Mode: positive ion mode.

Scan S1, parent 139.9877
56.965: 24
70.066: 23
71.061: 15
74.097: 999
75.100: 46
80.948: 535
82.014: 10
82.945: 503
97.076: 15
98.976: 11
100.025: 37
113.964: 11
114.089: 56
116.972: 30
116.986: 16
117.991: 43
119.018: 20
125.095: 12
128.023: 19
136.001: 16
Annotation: Likely inorganic or metal-containing ion. A better scan would help confirm this. Retention time: 0.2 min.

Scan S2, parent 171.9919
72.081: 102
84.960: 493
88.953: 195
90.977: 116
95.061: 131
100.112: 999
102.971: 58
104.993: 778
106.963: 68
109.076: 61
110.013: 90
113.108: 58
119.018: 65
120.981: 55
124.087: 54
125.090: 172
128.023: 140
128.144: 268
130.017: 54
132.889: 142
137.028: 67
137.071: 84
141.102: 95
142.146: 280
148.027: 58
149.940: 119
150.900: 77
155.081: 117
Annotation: Formula: undetermined. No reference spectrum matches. Retention time: 0.2 min.

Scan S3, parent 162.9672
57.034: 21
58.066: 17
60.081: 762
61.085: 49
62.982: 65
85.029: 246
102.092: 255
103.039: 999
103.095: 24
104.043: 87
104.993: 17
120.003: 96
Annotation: Likely inorganic or metal-containing ion. A better scan would help confirm this. Retention time: 0.2 min.

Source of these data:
Species: Homo sapiens
MS platform: Q Exactive
Material: blood plasma
Data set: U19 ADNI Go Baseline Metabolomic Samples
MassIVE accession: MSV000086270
